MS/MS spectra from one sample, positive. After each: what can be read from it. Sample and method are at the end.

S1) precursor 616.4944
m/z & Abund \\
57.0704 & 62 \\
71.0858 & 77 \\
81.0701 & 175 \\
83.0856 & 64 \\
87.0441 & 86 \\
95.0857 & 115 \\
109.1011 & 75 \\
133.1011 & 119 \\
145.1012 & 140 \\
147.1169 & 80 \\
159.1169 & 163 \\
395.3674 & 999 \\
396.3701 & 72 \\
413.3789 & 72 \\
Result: Fragments with one fitting formula: 159.1169 C12H15+, 147.1169 C11H15+, 145.1012 C11H13+, 109.1011 C8H13+, 95.0857 C7H11+, 87.0441 C4H7O2+, 81.0701 C6H9+, 71.0858 C5H11+. Tentative formulas, best first: C38H66NO5+, score 0.79. If right, neutral C38H62O5, [M+NH4]+. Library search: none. Elutes at 6.6 min.

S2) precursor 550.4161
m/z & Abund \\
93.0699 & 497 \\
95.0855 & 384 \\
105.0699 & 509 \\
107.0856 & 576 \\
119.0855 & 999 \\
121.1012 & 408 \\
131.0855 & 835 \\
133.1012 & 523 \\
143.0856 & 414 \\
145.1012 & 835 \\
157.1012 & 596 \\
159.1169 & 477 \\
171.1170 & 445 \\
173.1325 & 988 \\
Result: Fragments with one fitting formula: 173.1325 C13H17+, 157.1012 C12H13+, 145.1012 C11H13+, 131.0855 C10H11+, 119.0855 C9H11+, 107.0856 C8H11+, 105.0699 C8H9+, 93.0699 C7H9+. Formula: undetermined. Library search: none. Elutes at 6.6 min.

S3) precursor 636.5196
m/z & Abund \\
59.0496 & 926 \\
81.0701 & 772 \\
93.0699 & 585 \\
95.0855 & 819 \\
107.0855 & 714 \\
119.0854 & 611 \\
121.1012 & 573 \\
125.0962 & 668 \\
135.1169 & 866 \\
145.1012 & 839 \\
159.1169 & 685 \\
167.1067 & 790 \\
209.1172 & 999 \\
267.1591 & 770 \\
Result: Ion formula probably C38H70NO6+. This scan alone may not settle the call. Estimated probability 0.78. Elutes at 6.6 min.

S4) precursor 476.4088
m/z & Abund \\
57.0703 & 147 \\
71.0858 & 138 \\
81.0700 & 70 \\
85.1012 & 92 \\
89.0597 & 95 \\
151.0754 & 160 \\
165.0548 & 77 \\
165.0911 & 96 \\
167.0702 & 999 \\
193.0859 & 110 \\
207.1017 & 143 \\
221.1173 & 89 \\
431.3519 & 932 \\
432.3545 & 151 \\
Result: Losses from the precursor: C2H7N to 431.3519. Ion formula probably C30H54NO3+. This spectrum alone may not be enough to confirm it. Estimated probability 0.70. Elutes at 6.6 min.

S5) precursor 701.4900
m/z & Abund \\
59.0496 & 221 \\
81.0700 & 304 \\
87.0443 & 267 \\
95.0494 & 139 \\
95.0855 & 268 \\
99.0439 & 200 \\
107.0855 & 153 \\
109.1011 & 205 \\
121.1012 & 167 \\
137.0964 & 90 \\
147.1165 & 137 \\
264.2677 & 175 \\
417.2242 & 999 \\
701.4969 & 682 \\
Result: Fragments with one fitting formula: 147.1165 C11H15+, 109.1011 C8H13+, 107.0855 C8H11+, 95.0855 C7H11+, 95.0494 C6H7O+, 87.0443 C4H7O2+, 81.0700 C6H9+, 59.0496 C3H7O+. Formula: undetermined. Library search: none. Elutes at 6.6 min.

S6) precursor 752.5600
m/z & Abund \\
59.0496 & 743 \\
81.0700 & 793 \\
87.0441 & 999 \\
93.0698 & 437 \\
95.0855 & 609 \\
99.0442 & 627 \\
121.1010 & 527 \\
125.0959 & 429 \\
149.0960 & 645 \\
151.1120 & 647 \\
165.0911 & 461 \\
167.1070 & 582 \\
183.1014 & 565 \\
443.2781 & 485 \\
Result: Composition C43H79NO7P+; not identified further. Class: Glycerophospholipids. This scan alone may not settle the call. Estimated probability 0.90. Elutes at 6.6 min.

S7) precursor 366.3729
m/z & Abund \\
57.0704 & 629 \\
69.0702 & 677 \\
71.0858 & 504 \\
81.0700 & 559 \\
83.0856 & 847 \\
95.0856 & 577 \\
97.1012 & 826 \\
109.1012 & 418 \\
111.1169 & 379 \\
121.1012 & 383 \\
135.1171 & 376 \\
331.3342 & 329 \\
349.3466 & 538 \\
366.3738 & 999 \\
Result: Losses from the precursor: NH3 to 349.3466. C24H48NO+; most likely C24H47NO as [M+H]+. No structure assigned. Class: Fatty Acyls. Estimated probability 0.95. Elutes at 6.6 min.

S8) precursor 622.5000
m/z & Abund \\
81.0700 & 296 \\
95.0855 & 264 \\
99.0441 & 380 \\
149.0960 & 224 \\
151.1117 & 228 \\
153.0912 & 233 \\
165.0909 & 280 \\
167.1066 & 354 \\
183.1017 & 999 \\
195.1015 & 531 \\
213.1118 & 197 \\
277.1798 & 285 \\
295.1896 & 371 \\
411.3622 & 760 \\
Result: Fragments with one fitting formula: 151.1117 C10H15O+, 99.0441 C5H7O2+, 95.0855 C7H11+, 81.0700 C6H9+. Formula: undetermined. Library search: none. Elutes at 6.6 min.

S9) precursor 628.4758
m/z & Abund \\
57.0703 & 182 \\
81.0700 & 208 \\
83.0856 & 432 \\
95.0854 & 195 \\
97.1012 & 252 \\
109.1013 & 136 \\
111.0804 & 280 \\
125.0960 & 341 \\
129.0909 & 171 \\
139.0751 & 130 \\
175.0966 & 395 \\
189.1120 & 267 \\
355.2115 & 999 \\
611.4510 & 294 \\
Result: Losses from the precursor: NH3 to 611.4510. Fragments with one fitting formula: 111.0804 C7H11O+, 109.1013 C8H13+, 97.1012 C7H13+, 95.0854 C7H11+, 83.0856 C6H11+, 81.0700 C6H9+, 57.0703 C4H9+. Tentative formulas, best first: C35H66NO8+, score 0.59. If right, neutral C35H62O8, [M+NH4]+. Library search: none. Elutes at 6.6 min.

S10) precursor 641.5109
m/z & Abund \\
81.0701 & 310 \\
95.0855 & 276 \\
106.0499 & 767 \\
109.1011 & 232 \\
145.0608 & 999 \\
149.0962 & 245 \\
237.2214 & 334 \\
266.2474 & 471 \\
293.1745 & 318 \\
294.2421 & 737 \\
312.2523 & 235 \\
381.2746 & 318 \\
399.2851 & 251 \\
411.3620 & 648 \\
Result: [M+H]+ of C36H68N2O7; a weak lead is Topostin D (D640), CCCCCCCCCCCCCC(CC(=O)NCC(=O)NC(CO)C(=O)O)OC(=O)CCCCCCCCCCCC(C)C or something close to it. Class: Carboxylic acids and derivatives. Estimated probability 0.52. Elutes at 6.7 min.

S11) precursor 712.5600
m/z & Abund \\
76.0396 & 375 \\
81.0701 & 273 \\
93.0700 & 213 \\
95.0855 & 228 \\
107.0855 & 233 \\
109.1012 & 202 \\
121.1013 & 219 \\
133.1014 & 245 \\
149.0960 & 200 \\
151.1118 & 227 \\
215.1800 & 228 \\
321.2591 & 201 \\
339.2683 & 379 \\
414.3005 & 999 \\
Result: Fragments with one fitting formula: 151.1118 C10H15O+, 109.1012 C8H13+, 107.0855 C8H11+, 95.0855 C7H11+, 93.0700 C7H9+, 81.0701 C6H9+, 76.0396 C2H6NO2+. Formula: undetermined. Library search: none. Elutes at 6.7 min.

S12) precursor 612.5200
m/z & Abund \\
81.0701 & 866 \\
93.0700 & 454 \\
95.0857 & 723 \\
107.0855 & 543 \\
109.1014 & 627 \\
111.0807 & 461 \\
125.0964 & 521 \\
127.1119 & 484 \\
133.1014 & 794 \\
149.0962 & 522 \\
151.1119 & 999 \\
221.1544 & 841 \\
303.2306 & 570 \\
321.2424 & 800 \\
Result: Fragments with one fitting formula: 151.1119 C10H15O+, 149.0962 C10H13O+, 127.1119 C8H15O+, 111.0807 C7H11O+, 109.1014 C8H13+, 107.0855 C8H11+, 95.0857 C7H11+, 81.0701 C6H9+. Tentative formulas, best first: C36H70NO6+, score 0.87. If right, neutral C36H66O6, [M+NH4]+. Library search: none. Elutes at 6.7 min.

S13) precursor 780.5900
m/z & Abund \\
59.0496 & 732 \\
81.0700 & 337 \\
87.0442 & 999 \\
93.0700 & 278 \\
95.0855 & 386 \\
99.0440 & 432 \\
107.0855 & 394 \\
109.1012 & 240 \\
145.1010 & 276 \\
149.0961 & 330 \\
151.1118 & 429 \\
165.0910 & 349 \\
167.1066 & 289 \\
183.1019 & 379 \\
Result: Fragments with one fitting formula: 151.1118 C10H15O+, 149.0961 C10H13O+, 107.0855 C8H11+, 95.0855 C7H11+, 93.0700 C7H9+, 87.0442 C4H7O2+, 81.0700 C6H9+, 59.0496 C3H7O+. Formula: undetermined. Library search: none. Elutes at 6.7 min.

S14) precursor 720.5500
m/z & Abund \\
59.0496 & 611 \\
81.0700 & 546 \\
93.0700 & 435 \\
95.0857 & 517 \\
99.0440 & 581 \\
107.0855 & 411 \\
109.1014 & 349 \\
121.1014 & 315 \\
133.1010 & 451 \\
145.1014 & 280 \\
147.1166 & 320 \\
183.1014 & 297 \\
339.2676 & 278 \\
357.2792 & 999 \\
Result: Fragments with one fitting formula: 147.1166 C11H15+, 109.1014 C8H13+, 107.0855 C8H11+, 99.0440 C5H7O2+, 95.0857 C7H11+, 93.0700 C7H9+, 81.0700 C6H9+, 59.0496 C3H7O+. Tentative formulas, best first: C39H79NO8P+, score 0.32. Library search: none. Elutes at 6.7 min.

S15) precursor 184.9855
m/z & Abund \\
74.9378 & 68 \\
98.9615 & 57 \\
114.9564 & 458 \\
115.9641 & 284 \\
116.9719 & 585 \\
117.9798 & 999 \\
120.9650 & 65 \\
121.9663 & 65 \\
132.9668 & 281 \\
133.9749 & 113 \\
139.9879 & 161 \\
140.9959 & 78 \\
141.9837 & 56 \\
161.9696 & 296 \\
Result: Likely inorganic or metal-containing ion. Estimated probability 0.80. Elutes at 6.7 min.

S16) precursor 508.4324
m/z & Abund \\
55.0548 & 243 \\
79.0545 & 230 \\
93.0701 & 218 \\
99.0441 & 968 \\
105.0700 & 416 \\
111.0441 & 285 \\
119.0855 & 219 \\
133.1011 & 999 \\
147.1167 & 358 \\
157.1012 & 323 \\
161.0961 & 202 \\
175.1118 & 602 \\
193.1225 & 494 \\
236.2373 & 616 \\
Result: Fragments with one fitting formula: 157.1012 C12H13+, 147.1167 C11H15+, 119.0855 C9H11+, 111.0441 C6H7O2+, 105.0700 C8H9+, 99.0441 C5H7O2+, 79.0545 C6H7+, 55.0548 C4H7+. Formula: undetermined. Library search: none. Elutes at 6.7 min.

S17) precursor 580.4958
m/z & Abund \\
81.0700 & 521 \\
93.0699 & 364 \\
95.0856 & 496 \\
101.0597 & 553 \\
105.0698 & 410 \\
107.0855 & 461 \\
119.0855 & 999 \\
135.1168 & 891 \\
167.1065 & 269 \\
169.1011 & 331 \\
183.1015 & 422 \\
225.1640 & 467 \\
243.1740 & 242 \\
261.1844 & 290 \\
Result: Fragments with one fitting formula: 169.1011 C13H13+, 119.0855 C9H11+, 107.0855 C8H11+, 105.0698 C8H9+, 101.0597 C5H9O2+, 95.0856 C7H11+, 93.0699 C7H9+, 81.0700 C6H9+. Tentative formulas, best first: C35H66NO5+, score 0.40. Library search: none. Elutes at 6.7 min.

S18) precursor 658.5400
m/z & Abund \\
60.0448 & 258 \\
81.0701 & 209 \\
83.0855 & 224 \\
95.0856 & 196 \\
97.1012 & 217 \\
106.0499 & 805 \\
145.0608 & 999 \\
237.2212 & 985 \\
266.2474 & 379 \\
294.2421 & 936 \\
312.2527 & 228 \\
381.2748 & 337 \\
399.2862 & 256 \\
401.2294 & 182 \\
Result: [M+NH4]+ of C36H68N2O7; a weak lead is CCCCCCCCCCCCCCCCCCC(=O)OC(CCCCC)CCCCCC(=O)NCC(=O)NC(CO)C(=O)O or something close to it. Class: Carboxylic acids and derivatives. Estimated probability 0.52. Elutes at 6.7 min.

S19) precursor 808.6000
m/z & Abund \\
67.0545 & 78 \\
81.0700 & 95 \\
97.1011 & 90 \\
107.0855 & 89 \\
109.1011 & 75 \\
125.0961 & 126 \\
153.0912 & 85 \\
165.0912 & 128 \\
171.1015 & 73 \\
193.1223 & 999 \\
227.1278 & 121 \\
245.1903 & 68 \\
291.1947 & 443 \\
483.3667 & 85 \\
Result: Fragments with one fitting formula: 109.1011 C8H13+, 107.0855 C8H11+, 97.1011 C7H13+, 81.0700 C6H9+, 67.0545 C5H7+. Formula: undetermined. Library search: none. Elutes at 6.7 min.

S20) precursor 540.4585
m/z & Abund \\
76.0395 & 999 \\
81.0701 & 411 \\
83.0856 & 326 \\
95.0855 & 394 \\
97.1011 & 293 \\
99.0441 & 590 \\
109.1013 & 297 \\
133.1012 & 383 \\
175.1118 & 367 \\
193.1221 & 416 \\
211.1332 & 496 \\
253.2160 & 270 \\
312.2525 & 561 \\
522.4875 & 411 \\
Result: Fragments with one fitting formula: 109.1013 C8H13+, 99.0441 C5H7O2+, 97.1011 C7H13+, 95.0855 C7H11+, 83.0856 C6H11+, 81.0701 C6H9+, 76.0395 C2H6NO2+. Formula: undetermined. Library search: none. Elutes at 6.7 min.

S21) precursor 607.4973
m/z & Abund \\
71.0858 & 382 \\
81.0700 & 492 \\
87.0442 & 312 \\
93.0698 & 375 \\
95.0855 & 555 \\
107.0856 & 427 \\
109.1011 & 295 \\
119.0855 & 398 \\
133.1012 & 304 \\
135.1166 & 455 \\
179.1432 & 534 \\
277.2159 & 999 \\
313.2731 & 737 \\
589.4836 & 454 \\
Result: Ion formula probably C37H67O6+. Elutes at 6.7 min.

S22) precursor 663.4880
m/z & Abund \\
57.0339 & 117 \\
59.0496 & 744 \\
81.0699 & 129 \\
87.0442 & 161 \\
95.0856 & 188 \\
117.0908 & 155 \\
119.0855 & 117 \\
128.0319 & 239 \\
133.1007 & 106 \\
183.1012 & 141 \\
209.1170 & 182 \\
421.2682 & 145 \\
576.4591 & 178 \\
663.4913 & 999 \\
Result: C36H68N2NaO7+; most likely C36H68N2O7 as [M+Na]+. No structure assigned. Another ion of the same compound would help confirm this. Estimated probability 0.78. Elutes at 6.7 min.

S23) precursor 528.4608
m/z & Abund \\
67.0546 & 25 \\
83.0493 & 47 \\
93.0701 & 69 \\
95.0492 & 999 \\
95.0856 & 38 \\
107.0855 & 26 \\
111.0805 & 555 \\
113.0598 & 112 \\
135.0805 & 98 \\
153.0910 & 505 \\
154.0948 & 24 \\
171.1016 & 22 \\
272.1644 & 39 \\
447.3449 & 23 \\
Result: Fragments with one fitting formula: 135.0805 C9H11O+, 113.0598 C6H9O2+, 111.0805 C7H11O+, 95.0492 C6H7O+, 93.0701 C7H9+. Tentative formulas, best first: C31H62NO5+, score 0.84. If right, neutral C31H58O5, [M+NH4]+. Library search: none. Elutes at 6.7 min.

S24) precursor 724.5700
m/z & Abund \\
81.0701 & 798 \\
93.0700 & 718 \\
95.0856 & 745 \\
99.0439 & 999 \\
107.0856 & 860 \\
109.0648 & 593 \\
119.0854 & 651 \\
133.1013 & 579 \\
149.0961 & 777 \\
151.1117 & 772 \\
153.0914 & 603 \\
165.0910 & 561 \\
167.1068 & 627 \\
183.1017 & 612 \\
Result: Ion formula probably C42H78NO8+. This scan alone may not settle the call. Estimated probability 0.81. Elutes at 6.7 min.

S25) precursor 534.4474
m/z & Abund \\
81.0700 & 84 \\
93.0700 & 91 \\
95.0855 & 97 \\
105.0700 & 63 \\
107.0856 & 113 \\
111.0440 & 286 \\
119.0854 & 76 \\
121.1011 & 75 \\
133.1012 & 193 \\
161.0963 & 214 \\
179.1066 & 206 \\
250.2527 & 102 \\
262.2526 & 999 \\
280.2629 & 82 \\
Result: Fragments with one fitting formula: 119.0854 C9H11+, 107.0856 C8H11+, 105.0700 C8H9+, 95.0855 C7H11+, 93.0700 C7H9+, 81.0700 C6H9+. Tentative formulas, best first: C28H60N3O6+, score 0.23. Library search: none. Elutes at 6.7 min.

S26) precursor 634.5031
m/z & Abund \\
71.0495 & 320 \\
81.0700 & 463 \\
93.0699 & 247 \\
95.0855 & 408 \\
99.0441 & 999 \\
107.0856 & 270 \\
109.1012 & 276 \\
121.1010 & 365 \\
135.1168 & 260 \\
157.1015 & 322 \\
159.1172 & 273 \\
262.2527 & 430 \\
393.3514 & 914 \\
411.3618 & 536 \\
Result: Ion formula probably C38H68NO6+. Another ion of the same compound would help confirm this. Estimated probability 0.55. Elutes at 6.8 min.

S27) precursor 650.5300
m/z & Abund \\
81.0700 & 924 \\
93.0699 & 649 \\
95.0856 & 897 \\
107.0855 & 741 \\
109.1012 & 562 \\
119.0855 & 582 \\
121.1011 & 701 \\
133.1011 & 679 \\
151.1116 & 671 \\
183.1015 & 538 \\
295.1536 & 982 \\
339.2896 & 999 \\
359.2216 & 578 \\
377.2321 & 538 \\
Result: Fragments with one fitting formula: 119.0855 C9H11+, 109.1012 C8H13+, 107.0855 C8H11+, 95.0856 C7H11+, 93.0699 C7H9+, 81.0700 C6H9+. Tentative formulas, best first: C34H72N3O8+, score 0.16. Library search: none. Elutes at 6.8 min.

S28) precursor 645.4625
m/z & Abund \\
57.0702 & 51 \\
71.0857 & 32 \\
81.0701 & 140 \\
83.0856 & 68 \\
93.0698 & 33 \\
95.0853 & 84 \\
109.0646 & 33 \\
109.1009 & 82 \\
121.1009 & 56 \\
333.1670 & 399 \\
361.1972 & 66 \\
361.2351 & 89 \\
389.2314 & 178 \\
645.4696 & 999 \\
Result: Fragments with one fitting formula: 109.1009 C8H13+, 95.0853 C7H11+, 93.0698 C7H9+, 83.0856 C6H11+, 81.0701 C6H9+, 71.0857 C5H11+, 57.0702 C4H9+. Formula: undetermined. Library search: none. Elutes at 6.8 min.

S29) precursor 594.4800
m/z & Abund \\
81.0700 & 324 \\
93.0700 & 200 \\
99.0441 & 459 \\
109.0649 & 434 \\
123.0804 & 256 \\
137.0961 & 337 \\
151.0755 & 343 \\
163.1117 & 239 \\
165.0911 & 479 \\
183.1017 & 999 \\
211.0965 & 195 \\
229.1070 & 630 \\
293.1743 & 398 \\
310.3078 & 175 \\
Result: Fragments with one fitting formula: 137.0961 C9H13O+, 109.0649 C7H9O+, 99.0441 C5H7O2+, 93.0700 C7H9+, 81.0700 C6H9+. Formula: undetermined. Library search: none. Elutes at 6.8 min.

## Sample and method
Species: Homo sapiens
MS platform: Q Exactive
Clinical group: healthy
Material: feces
Method: C18 positive ESI, Q Exactive
Extract: ethanol-water (9:1)
Study: Amerindians UrbanizationGradient
Tags: feces, urine, skin, urban
